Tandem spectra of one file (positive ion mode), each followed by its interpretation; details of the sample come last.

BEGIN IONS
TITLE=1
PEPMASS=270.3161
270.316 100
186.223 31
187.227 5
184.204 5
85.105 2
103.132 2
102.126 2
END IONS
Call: Ion formula C18H40N+; adduct and structure open. This scan alone may not settle the call. Estimated probability 0.91. It comes off at 5.2 min.
Annotated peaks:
186.223: C12H28N+ (C6H12 lost)
270.316: C18H40N+ precursor

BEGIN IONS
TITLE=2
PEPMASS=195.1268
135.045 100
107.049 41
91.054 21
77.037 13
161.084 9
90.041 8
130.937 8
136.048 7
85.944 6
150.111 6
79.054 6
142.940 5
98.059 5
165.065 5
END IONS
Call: No confident formula. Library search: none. It comes off at 5.2 min.

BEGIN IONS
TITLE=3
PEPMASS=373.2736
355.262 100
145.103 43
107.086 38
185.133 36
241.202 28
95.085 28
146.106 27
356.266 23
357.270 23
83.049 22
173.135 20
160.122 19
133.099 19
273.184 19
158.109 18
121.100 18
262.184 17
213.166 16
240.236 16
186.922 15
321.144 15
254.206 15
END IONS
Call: Ion formula C24H37O3+; adduct and structure open. Some main peaks are unassigned, so the spectrum may be mixed. It comes off at 5.4 min.

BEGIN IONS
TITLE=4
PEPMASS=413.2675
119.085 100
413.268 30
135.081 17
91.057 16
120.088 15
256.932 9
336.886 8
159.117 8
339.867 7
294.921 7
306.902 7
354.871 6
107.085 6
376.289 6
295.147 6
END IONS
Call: Tentative composition C24H38NaO4+. This ion alone may not settle the call. It comes off at 5.5 min.

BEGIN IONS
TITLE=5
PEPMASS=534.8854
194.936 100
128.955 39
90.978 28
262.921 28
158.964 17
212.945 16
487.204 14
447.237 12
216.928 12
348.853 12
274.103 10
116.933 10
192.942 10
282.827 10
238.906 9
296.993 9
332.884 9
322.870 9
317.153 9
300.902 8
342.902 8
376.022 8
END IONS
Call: Reads as inorganic or metal-containing ion. Estimated probability 0.65. It comes off at 5.5 min.

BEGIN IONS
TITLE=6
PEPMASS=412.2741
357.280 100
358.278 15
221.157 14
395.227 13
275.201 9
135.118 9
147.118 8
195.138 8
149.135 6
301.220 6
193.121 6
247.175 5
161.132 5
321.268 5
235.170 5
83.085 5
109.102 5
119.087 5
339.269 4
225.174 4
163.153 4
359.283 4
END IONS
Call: Fragments with one fitting formula: 161.132 C12H17+, 147.118 C11H15+, 135.118 C10H15+. No confident formula. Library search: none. It comes off at 5.8 min.

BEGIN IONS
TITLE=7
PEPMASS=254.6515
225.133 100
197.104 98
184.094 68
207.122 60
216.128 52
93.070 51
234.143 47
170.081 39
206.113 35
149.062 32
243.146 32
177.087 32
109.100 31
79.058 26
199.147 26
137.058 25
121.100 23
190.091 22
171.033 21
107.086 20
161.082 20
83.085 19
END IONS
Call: No confident formula. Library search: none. It comes off at 5.8 min.

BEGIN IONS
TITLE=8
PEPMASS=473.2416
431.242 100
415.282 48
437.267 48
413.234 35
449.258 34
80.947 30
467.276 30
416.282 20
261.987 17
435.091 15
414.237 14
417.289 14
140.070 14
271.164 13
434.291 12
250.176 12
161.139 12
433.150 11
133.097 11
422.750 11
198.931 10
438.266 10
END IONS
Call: Losses from the precursor: HCl to 437.267. Fragments with one fitting formula: 161.139 C6H17N4O+, 133.097 C5H13N2O2+. No confident formula. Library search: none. It comes off at 5.9 min.

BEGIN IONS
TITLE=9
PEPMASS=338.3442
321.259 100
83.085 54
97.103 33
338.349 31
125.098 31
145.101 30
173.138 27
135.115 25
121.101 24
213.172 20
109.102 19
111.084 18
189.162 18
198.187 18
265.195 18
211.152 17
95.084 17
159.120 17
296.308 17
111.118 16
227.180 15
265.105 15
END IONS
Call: Fragments with one fitting formula: 121.101 C9H13+, 111.118 C8H15+, 109.102 C8H13+, 83.085 C6H11+. No confident formula. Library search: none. It comes off at 5.9 min.

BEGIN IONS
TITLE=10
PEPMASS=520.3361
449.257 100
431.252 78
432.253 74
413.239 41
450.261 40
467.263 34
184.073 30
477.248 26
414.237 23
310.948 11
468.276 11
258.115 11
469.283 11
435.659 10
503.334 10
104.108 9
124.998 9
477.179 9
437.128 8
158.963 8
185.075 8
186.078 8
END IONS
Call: Fragments with one fitting formula: 104.108 C5H14NO+. No confident formula. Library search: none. It comes off at 5.9 min.

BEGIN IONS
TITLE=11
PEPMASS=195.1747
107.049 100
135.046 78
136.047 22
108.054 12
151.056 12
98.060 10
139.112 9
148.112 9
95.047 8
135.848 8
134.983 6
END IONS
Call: Likely formula C13H22O ([M+H]+, ion C13H23O+). Some main peaks are unassigned, so the spectrum may be mixed. It comes off at 6.0 min.

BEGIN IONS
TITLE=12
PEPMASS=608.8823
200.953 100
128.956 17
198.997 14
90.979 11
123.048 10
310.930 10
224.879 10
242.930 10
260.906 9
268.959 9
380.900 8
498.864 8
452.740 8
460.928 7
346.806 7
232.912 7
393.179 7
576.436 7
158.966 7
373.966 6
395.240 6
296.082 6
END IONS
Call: Reads as inorganic or metal-containing ion. Estimated probability 0.65. It comes off at 6.2 min.

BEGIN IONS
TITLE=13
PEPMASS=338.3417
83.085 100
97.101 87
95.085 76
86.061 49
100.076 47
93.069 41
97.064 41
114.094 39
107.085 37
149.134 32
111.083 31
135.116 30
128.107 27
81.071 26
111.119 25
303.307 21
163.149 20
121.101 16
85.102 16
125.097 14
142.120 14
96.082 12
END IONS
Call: Likely formula C22H43NO ([M+H]+, ion C22H44NO+). Estimated probability 0.94. It comes off at 6.3 min.
Annotated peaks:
81.071: C6H9+
83.085: C6H11+
85.102: C6H13+
86.061: C4H8NO+
93.069: C7H9+
95.085: C7H11+
97.064: C6H9O+
97.101: C7H13+
100.076: C5H10NO+
107.085: C8H11+
121.101: C9H13+
125.097: C8H13O+
128.107: C7H14NO+
163.149: C12H19+ (C10H25NO lost)
303.307: C22H39+ (H2O + NH3 lost)

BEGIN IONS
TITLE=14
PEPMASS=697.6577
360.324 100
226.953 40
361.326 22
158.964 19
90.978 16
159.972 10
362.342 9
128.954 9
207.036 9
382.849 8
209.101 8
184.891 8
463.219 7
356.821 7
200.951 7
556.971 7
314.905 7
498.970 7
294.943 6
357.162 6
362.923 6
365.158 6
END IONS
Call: Reads as inorganic or metal-containing ion. Estimated probability 0.65. It comes off at 6.4 min.

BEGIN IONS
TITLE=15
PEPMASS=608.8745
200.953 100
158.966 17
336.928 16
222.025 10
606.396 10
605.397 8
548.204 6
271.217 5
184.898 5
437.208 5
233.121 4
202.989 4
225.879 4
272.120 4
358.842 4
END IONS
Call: Reads as inorganic or metal-containing ion. This scan alone may not settle the call. Estimated probability 0.78. It comes off at 6.5 min.

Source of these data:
Instrument: maXis
Study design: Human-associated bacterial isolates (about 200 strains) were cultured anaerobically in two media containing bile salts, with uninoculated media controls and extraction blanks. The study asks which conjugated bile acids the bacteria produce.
Extract: methanol
Run type: medium control
Method: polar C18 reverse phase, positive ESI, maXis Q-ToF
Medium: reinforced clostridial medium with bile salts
Time: 72 h anaerobic incubation
Strain: Propionibacterium acnes HL043PA2
Title: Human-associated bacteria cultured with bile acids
